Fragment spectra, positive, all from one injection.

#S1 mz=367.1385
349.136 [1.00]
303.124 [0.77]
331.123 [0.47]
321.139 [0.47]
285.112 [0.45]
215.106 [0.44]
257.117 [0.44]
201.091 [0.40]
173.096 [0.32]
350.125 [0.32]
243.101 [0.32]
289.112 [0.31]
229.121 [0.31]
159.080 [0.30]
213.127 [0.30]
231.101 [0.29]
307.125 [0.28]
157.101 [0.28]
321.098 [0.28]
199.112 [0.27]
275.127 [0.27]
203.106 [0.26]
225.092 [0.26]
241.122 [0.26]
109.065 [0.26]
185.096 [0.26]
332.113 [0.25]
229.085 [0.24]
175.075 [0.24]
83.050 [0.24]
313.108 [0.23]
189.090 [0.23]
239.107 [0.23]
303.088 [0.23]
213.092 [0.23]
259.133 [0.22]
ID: Mass differences fit C2H6O to 321.098, 3 H2O to 313.108, CH2O2 + H2O to 303.124. Fragments with one fitting formula: 157.101 C12H13+, 109.065 C7H9O+, 83.050 C5H7O+. RT 3.4 min.

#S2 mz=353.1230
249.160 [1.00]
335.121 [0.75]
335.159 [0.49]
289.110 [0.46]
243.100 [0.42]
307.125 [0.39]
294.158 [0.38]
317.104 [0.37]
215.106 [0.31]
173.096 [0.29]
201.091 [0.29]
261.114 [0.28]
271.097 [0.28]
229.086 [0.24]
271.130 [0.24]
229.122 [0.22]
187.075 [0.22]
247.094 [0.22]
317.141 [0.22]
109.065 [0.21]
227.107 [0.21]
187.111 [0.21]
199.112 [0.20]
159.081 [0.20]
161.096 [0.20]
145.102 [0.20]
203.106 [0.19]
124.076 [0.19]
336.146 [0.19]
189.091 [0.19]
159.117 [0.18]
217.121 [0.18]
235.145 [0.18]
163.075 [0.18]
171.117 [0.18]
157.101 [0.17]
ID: Ion formula C17H21O8+; adduct and structure open. RT 3.4 min.

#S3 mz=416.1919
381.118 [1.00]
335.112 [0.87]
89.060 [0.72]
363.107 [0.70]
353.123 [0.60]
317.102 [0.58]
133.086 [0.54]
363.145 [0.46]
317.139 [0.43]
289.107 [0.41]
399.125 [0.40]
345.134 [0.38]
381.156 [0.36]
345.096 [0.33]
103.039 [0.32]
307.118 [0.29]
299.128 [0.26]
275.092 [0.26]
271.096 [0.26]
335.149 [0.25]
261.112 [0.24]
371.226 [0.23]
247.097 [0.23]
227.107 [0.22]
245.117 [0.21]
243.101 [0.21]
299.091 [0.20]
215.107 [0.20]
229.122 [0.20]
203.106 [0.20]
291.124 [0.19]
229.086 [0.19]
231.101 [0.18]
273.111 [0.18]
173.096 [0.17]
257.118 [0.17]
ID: C19H30NO9+; most likely C19H26O9 as [M+NH4]+. No structure assigned. RT 3.5 min.

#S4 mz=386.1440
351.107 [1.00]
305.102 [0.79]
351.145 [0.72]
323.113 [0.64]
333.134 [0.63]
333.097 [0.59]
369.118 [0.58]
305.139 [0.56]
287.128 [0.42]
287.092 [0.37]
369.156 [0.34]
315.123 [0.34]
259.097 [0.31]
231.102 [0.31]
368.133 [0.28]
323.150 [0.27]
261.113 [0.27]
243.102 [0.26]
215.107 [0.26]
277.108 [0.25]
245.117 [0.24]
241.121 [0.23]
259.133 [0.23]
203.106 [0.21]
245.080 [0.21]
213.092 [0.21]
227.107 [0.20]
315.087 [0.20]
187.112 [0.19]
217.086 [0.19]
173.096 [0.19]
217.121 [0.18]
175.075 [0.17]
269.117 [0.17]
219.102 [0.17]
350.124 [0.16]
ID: C17H24NO9+; most likely C17H20O9 as [M+NH4]+. No structure assigned. Confidence 0.95. RT 3.5 min.
Peak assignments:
  173.096 C12H13O+
  175.075 C11H11O2+
  187.112 C13H15O+
  203.106 C13H15O2+
  213.092 C14H13O2+
  215.107 C14H15O2+
  217.086 C13H13O3+
  219.102 C13H15O3+
  227.107 C15H15O2+
  231.102 C14H15O3+
  243.102 C15H15O3+
  259.097 C15H15O4+
  259.133 C16H19O3+
  261.113 C15H17O4+
  277.108 C15H17O5+
  287.092 C16H15O5+ (CH9NO4 lost)
  305.102 C16H17O6+ (CH7NO3 lost)
  315.087 C17H15O6+ (H9NO3 lost)
  323.113 C16H19O7+ (CH5NO2 lost)
  333.097 C17H17O7+ (2 H2O + NH3 lost)
  350.124 C17H20NO7+ (2 H2O lost)

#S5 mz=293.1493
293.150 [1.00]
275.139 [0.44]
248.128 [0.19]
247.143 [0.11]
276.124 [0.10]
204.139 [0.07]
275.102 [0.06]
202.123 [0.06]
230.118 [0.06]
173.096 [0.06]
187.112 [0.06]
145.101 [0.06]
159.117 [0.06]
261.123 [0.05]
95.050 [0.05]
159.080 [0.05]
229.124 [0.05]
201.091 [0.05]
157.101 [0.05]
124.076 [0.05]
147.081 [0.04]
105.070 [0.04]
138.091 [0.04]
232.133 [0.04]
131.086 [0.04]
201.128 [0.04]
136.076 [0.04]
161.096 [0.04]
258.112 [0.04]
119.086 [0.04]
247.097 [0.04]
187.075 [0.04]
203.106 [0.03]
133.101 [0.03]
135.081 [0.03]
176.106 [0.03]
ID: C15H21N2O4+; most likely C15H20N2O4 as [M+H]+. No structure assigned. Confidence 0.75. RT 3.6 min.
Peak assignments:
  95.050 C6H7O+
  105.070 C8H9+
  119.086 C9H11+
  124.076 C7H10NO+
  131.086 C10H11+
  133.101 C10H13+
  135.081 C9H11O+
  136.076 C8H10NO+
  138.091 C8H12NO+
  145.101 C11H13+
  147.081 C10H11O+
  157.101 C12H13+
  159.080 C11H11O+
  159.117 C12H15+
  161.096 C11H13O+
  173.096 C12H13O+
  187.112 C13H15O+
  201.128 C14H17O+ (CH4N2O3 lost)
  202.123 C13H16NO+ (C2H5NO3 lost)
  204.139 C13H18NO+ (C2H3NO3 lost)
  230.118 C14H16NO2+ (CH5NO2 lost)
  232.133 C14H18NO2+ (CH3NO2 lost)
  247.097 C14H15O4+ (CH6N2 lost)
  248.128 C14H18NO3+ (CH3NO lost)
  258.112 C15H16NO3+ (H2O + NH3 lost)
  261.123 C14H17N2O3+ (CH4O lost)
  275.139 C15H19N2O3+ (H2O lost)
  276.124 C15H18NO4+ (NH3 lost)
  293.150 C15H21N2O4+ (precursor)
Chance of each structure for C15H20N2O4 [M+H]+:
  Bripiodionen, CC(C)C1OC(=C2C(=O)C(CC(N)=O)N=C2O)C=CC1C: 6%
  Epiderstatin, CC1CC(C)C(O)=NC1=CC(=O)CC1CC(=O)N=C(O)C1: 5%
  none of these: 89%

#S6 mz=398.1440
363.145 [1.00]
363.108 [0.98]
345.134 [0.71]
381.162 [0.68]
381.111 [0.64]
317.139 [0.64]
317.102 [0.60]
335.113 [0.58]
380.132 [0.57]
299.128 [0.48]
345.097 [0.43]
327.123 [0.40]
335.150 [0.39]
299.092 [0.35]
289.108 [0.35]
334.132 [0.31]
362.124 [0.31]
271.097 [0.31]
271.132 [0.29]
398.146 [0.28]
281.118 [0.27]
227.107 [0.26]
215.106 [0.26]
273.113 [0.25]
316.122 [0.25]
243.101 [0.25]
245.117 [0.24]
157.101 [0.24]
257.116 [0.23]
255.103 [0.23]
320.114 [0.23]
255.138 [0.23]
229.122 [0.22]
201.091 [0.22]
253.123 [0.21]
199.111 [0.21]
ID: Ion formula C18H24NO9+; adduct and structure open. Confidence 0.95. RT 3.6 min.
Peak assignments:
  201.091 C13H13O2+
  227.107 C15H15O2+
  229.122 C15H17O2+
  243.101 C15H15O3+
  245.117 C15H17O3+
  253.123 C17H17O2+
  255.103 C16H15O3+
  255.138 C17H19O2+
  271.097 C16H15O4+
  273.113 C16H17O4+
  289.108 C16H17O5+
  299.092 C17H15O5+ (CH9NO4 lost)
  317.102 C17H17O6+ (CH7NO3 lost)
  320.114 C16H18NO6+ (C2H6O3 lost)
  335.113 C17H19O7+ (CH5NO2 lost)
  345.097 C18H17O7+ (2 H2O + NH3 lost)
  362.124 C18H20NO7+ (2 H2O lost)
  363.108 C18H19O8+ (H2O + NH3 lost)
  398.146 C18H24NO9+ (precursor)

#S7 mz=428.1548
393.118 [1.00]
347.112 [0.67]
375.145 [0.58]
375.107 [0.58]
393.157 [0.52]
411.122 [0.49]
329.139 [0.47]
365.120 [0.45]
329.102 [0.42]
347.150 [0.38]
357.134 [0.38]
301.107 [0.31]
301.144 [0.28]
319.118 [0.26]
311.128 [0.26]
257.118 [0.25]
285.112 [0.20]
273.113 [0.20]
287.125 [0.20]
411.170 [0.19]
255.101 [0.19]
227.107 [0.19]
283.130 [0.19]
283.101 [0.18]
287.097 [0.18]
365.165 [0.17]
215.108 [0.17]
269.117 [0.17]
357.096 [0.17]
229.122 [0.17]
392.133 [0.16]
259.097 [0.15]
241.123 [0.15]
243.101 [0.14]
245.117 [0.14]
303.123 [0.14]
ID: C19H26NO10+; most likely C19H22O10 as [M+NH4]+. No structure assigned. RT 3.7 min.

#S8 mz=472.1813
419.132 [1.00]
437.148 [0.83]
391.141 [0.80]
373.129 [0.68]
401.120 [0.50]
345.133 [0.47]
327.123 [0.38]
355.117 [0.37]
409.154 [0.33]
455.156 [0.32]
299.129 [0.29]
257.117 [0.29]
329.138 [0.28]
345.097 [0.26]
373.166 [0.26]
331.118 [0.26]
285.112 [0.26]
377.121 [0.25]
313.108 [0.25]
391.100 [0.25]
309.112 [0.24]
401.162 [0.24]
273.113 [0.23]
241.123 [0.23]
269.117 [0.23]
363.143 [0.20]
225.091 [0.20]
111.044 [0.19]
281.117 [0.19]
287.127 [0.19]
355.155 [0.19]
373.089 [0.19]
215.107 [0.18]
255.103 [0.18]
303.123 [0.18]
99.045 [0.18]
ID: C21H30NO11+; most likely C21H26O11 as [M+NH4]+. No structure assigned. RT 3.7 min.

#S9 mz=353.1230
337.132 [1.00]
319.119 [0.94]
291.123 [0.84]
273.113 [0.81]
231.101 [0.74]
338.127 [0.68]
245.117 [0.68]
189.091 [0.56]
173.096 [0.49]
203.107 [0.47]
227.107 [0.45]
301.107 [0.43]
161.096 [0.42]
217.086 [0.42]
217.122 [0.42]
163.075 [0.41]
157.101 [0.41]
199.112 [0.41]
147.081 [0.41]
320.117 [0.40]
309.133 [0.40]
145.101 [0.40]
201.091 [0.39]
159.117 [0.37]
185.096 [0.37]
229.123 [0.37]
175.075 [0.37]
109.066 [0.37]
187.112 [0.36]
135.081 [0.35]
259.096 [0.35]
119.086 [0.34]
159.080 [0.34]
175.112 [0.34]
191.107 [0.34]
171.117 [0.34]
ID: Ion formula probably C17H21O8+. Possibly formed in the source. Confidence 0.76. RT 3.7 min.
Peak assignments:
  109.066 C7H9O+
  119.086 C9H11+
  135.081 C9H11O+
  145.101 C11H13+
  147.081 C10H11O+
  157.101 C12H13+
  159.080 C11H11O+
  159.117 C12H15+
  161.096 C11H13O+
  163.075 C10H11O2+
  171.117 C13H15+
  173.096 C12H13O+
  175.075 C11H11O2+
  175.112 C12H15O+
  185.096 C13H13O+
  187.112 C13H15O+
  189.091 C12H13O2+
  191.107 C12H15O2+
  199.112 C14H15O+
  201.091 C13H13O2+
  203.107 C13H15O2+
  227.107 C15H15O2+
  229.123 C15H17O2+
  231.101 C14H15O3+
  273.113 C16H17O4+ (CH4O4 lost)
  291.123 C16H19O5+ (CH2O3 lost)

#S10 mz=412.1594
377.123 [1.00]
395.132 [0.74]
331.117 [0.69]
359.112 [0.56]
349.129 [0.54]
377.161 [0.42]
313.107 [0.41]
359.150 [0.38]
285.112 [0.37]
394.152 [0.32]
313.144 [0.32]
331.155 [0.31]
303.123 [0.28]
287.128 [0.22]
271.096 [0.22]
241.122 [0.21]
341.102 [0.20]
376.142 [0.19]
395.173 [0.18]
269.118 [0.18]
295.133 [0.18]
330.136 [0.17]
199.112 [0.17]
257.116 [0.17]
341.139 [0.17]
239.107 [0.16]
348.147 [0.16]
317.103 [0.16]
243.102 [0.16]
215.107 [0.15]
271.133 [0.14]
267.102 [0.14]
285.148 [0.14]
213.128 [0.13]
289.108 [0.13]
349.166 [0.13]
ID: Ion formula C19H26NO9+; adduct and structure open. RT 3.7 min.

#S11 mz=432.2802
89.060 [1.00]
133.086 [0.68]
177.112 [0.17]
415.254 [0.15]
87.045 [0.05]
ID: [M+NH4]+ of C18H38O10, probably Nonaethylene glycol, OCCOCCOCCOCCOCCOCCOCCOCCOCCO. Likely class: Organooxygen compounds. Confidence 0.88. RT 3.8 min.
Peak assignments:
  87.045 C4H7O2+
  89.060 C4H9O2+ from *CCOCCO
  133.086 C6H13O3+ from *CCOCCOCCO
  177.112 C8H17O4+ from *CCOCCOCCOCCO
Chance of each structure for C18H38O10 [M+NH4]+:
  Nonaethylene glycol, OCCOCCOCCOCCOCCOCCOCCOCCOCCO: 88%
  none of these: 12%

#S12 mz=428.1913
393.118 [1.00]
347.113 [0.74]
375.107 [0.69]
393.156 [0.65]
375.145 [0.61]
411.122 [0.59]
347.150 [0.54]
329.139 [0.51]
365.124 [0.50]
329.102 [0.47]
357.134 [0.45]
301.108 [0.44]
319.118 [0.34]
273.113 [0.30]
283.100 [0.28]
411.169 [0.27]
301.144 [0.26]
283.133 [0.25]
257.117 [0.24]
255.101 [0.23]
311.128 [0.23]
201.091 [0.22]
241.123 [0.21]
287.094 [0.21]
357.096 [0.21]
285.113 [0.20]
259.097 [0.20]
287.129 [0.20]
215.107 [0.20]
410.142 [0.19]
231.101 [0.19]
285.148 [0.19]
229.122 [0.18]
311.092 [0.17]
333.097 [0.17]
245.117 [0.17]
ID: C20H30NO9+; most likely C20H26O9 as [M+NH4]+. No structure assigned. Confidence 0.96. RT 3.8 min.
Peak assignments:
  201.091 C13H13O2+
  215.107 C14H15O2+
  231.101 C14H15O3+
  285.113 C17H17O4+
  287.129 C17H19O4+
  301.108 C17H17O5+
  301.144 C18H21O4+
  311.092 C18H15O5+
  311.128 C19H19O4+
  319.118 C17H19O6+
  329.139 C19H21O5+ (CH9NO4 lost)
  333.097 C17H17O7+ (C3H13NO2 lost)
  347.113 C18H19O7+ (C2H11NO2 lost)
  347.150 C19H23O6+ (CH7NO3 lost)
  357.134 C20H21O6+ (H9NO3 lost)
  365.124 C18H21O8+ (C2H9NO lost)
  375.145 C20H23O7+ (2 H2O + NH3 lost)
  393.156 C20H25O8+ (H2O + NH3 lost)

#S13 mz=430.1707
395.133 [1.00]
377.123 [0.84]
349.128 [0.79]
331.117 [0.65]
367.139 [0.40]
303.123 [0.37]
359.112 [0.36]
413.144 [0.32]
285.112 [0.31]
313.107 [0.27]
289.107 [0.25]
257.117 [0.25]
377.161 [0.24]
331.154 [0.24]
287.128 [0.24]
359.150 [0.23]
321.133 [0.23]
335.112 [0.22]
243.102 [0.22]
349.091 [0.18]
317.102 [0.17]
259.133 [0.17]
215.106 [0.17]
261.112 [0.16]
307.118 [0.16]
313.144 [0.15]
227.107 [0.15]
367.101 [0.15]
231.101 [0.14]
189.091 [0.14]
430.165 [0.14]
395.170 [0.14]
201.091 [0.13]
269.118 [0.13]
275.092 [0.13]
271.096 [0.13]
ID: C19H28NO10+; most likely C19H24O10 as [M+NH4]+. No structure assigned. RT 3.8 min.

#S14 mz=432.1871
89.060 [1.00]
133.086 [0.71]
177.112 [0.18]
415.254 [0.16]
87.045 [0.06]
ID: Ion formula probably C19H30NO10+. Confidence 0.81. RT 3.8 min.
Peak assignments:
  87.045 C4H7O2+
  89.060 C4H9O2+
  133.086 C6H13O3+
  177.112 C8H17O4+

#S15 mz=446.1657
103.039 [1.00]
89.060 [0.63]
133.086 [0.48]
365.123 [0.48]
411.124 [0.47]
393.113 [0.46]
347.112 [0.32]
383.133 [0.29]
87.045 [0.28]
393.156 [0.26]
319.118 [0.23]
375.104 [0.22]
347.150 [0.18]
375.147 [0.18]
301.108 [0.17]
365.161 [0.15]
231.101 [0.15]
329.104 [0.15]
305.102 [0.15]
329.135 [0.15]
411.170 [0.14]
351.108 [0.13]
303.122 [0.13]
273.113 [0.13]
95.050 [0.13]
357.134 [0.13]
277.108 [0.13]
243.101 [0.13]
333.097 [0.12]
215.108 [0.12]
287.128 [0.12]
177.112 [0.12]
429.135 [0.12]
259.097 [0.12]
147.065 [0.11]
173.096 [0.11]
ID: C19H28NO11+; most likely C19H24O11 as [M+NH4]+. No structure assigned. Confidence 0.90. RT 3.8 min.
Peak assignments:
  87.045 C4H7O2+
  89.060 C4H9O2+
  95.050 C6H7O+
  103.039 C4H7O3+
  133.086 C6H13O3+
  147.065 C6H11O4+
  173.096 C12H13O+
  177.112 C8H17O4+
  215.108 C14H15O2+
  273.113 C16H17O4+
  277.108 C15H17O5+
  287.128 C17H19O4+
  301.108 C17H17O5+
  305.102 C16H17O6+
  319.118 C17H19O6+
  329.104 C18H17O6+
  351.108 C17H19O8+ (C2H9NO3 lost)

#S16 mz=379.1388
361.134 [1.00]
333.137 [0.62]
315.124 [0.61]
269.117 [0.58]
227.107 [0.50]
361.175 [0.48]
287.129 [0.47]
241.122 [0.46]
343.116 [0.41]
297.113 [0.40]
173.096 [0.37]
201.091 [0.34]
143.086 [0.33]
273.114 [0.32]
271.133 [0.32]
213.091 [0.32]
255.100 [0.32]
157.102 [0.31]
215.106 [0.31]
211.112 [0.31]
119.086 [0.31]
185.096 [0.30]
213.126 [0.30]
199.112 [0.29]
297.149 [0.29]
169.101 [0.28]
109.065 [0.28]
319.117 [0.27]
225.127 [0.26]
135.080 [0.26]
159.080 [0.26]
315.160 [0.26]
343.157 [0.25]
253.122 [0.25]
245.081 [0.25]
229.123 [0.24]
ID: Mass differences fit CH2O2 + H2O to 315.124. Fragments with one fitting formula: 157.102 C12H13+, 143.086 C11H11+, 119.086 C9H11+, 109.065 C7H9O+. RT 3.9 min.

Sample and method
Source given for the study: environmental samples
Mass spectrometer: Q Exactive
Preparation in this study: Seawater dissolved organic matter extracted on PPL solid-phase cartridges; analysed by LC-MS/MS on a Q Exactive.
This injection: setting: coastal survey (MBHUI); extract: PPL solid phase extraction; material: seawater dissolved organic matter (PPL extract)
Title: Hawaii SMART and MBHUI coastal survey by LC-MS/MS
